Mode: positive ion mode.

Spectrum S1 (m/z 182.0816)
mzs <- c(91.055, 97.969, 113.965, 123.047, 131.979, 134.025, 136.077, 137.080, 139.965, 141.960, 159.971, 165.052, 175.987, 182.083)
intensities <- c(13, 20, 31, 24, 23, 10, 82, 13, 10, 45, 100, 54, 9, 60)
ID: The ion is C9H12NO3+. Some main peaks are unassigned, so the spectrum may be mixed. Observed at 0.4 min.

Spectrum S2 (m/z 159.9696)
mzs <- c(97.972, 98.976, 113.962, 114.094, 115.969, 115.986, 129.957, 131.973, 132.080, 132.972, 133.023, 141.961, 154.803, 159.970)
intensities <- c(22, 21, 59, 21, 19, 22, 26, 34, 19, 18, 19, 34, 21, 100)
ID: Best ion formula, uncertain: C4H2NO4S+. This scan alone may not settle the call. Observed at 0.4 min.

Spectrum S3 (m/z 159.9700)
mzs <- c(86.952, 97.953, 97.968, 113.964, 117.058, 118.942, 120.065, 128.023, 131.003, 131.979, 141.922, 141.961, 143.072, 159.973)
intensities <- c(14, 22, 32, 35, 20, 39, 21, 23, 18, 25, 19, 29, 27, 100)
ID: Best ion formula, uncertain: C4H2NO4S+. Observed at 0.4 min.

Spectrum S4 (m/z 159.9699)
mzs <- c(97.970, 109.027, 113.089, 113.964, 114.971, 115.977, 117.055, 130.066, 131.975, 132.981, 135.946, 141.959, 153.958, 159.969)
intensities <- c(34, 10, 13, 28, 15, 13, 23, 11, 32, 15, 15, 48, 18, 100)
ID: Best ion formula, uncertain: C4H2NO4S+. Observed at 0.5 min.

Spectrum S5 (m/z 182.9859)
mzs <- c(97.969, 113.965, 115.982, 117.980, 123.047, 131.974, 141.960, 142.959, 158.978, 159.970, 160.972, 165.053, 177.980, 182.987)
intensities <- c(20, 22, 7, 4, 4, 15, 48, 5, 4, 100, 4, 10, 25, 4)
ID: Likely inorganic or metal-containing ion. Confidence 0.80. Observed at 0.6 min.

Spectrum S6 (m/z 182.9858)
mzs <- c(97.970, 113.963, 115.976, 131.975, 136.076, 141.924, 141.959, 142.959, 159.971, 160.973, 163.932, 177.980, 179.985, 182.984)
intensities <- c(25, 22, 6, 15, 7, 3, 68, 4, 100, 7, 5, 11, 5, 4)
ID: Likely inorganic or metal-containing ion. Confidence 0.80. Observed at 0.6 min.

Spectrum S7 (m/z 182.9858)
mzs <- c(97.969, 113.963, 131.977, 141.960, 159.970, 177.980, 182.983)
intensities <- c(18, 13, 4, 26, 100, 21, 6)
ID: Likely inorganic or metal-containing ion. Confidence 0.80. Observed at 0.6 min.

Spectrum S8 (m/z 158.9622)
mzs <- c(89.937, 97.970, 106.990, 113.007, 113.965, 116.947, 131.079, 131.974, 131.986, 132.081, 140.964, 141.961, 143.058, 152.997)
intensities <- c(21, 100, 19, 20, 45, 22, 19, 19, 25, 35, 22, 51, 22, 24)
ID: Likely inorganic or metal-containing ion. This scan alone may not settle the call. Confidence 0.77. Observed at 0.7 min.

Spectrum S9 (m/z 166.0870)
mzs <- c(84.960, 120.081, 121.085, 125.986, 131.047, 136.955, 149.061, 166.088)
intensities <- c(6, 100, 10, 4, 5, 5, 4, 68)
ion <- c(NA, "C8H10N+", NA, NA, NA, NA, NA, "C9H12NO2+ precursor")
ID: Best ion formula, uncertain: C9H12NO2+. This scan alone may not settle the call. Confidence 0.85. Observed at 0.7 min.
Chance of each structure: Cinnamic acid, O=C(O)C=Cc1ccccc1 as [M+NH4]+ (0.21); Phenylalanine, NC(Cc1ccccc1)C(=O)O as [M+H]+ (0.05); not listed (0.74)

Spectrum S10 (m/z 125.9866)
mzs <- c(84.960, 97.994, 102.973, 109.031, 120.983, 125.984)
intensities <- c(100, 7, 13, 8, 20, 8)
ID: Reads as calcium adduct ion (CaC3H4NO2+). Confidence 0.65. Observed at 0.7 min.

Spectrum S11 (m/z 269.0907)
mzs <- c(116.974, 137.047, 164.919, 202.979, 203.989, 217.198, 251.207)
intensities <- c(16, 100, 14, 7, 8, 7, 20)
ion <- c(NA, "C5H5N4O+ from *n1cnc2c(=O)nc[nH]c21", NA, NA, NA, NA, NA)
ID: Likely Inosine, O=c1nc[nH]c2c1ncn2C1OC(CO)C(O)C1O (C10H12N4O5, [M+H]+). This scan alone may not settle the call. Confidence 0.85. Observed at 0.8 min.
Chance of each structure for C10H12N4O5 [M+H]+: Inosine, O=c1nc[nH]c2c1ncn2C1OC(CO)C(O)C1O (0.85); not listed (0.15)

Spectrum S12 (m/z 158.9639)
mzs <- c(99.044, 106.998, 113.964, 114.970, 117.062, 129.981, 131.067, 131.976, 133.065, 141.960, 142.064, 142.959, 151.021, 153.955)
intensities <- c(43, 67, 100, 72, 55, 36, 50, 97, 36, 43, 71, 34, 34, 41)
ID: Likely inorganic or metal-containing ion. This scan alone may not settle the call. Confidence 0.69. Observed at 0.8 min.

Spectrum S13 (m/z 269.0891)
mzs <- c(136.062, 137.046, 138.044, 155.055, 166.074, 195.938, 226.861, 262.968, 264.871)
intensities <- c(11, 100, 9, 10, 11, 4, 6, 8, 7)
ion <- c(NA, "C5H5N4O+ from *n1cnc2c(=O)nc[nH]c21", NA, NA, NA, NA, NA, NA, NA)
ID: Likely Inosine, O=c1nc[nH]c2c1ncn2C1OC(CO)C(O)C1O (C10H12N4O5, [M+H]+). Confidence 0.88. Observed at 0.8 min.
Chance of each structure for C10H12N4O5 [M+H]+: Inosine, O=c1nc[nH]c2c1ncn2C1OC(CO)C(O)C1O (0.88); not listed (0.12)

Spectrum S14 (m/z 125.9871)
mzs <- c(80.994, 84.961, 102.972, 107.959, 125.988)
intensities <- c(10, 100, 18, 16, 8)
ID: Reads as magnesium adduct ion (MgC3H4NOS+). Confidence 0.61. Observed at 0.8 min.

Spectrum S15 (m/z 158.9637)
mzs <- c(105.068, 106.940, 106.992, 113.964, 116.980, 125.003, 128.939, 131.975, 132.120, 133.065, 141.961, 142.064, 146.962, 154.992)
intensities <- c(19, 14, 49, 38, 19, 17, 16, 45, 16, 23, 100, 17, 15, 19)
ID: Likely inorganic or metal-containing ion. This scan alone may not settle the call. Confidence 0.61. Observed at 0.8 min.

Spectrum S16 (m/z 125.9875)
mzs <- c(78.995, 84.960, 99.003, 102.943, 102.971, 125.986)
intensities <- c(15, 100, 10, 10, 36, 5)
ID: Likely inorganic or metal-containing ion. This scan alone may not settle the call. Confidence 0.73. Observed at 0.9 min.

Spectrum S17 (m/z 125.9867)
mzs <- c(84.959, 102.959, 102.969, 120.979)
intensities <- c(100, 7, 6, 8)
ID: Likely inorganic or metal-containing ion. Confidence 0.80. Observed at 0.9 min.

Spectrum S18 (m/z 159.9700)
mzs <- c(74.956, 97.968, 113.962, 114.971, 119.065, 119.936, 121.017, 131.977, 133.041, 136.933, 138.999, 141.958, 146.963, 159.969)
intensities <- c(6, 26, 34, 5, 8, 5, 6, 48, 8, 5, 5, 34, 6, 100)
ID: Likely inorganic or metal-containing ion. Confidence 0.80. Observed at 1.0 min.

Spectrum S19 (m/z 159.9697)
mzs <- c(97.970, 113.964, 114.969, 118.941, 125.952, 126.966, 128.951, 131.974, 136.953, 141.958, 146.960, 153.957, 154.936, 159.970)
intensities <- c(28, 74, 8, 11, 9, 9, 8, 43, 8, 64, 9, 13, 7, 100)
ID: Likely inorganic or metal-containing ion. Confidence 0.80. Observed at 1.0 min.

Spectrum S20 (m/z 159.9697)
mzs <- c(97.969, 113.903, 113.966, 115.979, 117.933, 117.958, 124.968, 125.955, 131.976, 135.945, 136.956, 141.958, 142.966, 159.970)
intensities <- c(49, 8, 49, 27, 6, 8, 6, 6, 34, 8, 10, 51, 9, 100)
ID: Likely inorganic or metal-containing ion. Confidence 0.80. Observed at 1.0 min.

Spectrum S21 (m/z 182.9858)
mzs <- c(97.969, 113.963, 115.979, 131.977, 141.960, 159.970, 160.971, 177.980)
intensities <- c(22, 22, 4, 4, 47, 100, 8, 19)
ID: Likely inorganic or metal-containing ion. Confidence 0.80. Observed at 1.1 min.

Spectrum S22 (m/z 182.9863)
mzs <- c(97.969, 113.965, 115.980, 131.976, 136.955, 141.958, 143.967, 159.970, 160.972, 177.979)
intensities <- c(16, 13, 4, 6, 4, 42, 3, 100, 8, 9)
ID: Likely inorganic or metal-containing ion. Confidence 0.80. Observed at 1.2 min.

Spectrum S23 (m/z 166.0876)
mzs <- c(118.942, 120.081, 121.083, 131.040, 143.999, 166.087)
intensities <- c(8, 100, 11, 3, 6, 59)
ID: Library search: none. Formula candidates: C9H12NO2+ (30% of fragment height). Observed at 1.2 min.

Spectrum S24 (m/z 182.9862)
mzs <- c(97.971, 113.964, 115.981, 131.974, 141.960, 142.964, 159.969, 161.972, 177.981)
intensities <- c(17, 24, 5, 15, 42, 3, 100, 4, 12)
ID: Likely inorganic or metal-containing ion. Confidence 0.80. Observed at 1.2 min.

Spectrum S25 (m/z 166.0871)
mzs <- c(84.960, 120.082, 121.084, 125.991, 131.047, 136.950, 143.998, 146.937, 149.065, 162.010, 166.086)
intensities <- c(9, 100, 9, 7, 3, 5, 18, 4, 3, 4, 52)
ion <- c(NA, "C8H10N+ phenylalanine immonium", NA, NA, NA, NA, NA, NA, NA, NA, "C9H12NO2+ precursor")
ID: Likely Phenylalanine, NC(Cc1ccccc1)C(=O)O (C9H11NO2, [M+H]+). This scan alone may not settle the call. Confidence 0.78. Observed at 1.2 min.
Chance of each structure for C9H11NO2 [M+H]+: Phenylalanine, NC(Cc1ccccc1)C(=O)O (0.78); not listed (0.22)

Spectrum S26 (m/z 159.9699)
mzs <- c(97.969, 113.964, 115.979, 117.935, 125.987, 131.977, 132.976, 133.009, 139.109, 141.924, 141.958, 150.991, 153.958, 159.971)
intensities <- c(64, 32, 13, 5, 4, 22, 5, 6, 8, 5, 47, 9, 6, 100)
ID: Likely inorganic or metal-containing ion. Confidence 0.80. Observed at 1.2 min.

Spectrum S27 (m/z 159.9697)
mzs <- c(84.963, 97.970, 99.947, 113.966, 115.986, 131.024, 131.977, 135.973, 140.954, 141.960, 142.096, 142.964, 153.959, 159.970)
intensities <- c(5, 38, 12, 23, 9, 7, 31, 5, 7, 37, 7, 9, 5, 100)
ion <- c(NA, "C3NOS+", NA, NA, NA, NA, "C3H2NO3S+", NA, NA, "C4NO3S+", NA, NA, NA, "C4H2NO4S+ precursor")
ID: Best ion formula, uncertain: C4H2NO4S+. This scan alone may not settle the call. Confidence 0.76. Observed at 1.2 min.

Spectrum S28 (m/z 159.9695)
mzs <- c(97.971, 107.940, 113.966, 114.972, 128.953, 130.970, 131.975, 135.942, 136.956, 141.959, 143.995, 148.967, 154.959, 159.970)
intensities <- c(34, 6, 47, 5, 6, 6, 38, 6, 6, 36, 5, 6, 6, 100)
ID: Likely inorganic or metal-containing ion. Confidence 0.80. Observed at 1.2 min.

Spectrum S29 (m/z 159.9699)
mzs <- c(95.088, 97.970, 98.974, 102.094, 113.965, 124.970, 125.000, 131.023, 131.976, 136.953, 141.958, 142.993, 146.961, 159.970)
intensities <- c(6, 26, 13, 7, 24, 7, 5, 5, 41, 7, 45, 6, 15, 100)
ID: Likely inorganic or metal-containing ion. Confidence 0.80. Observed at 1.3 min.

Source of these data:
Organism or sample type: Mus musculus
MS platform: Bruker impact HD (Q-TOF)
Preparation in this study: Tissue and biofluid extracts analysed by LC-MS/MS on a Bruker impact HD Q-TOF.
Material: serum
Treatment: poly(I:C) (maternal immune stimulation)
Time: embryonic day 17.5
Dataset: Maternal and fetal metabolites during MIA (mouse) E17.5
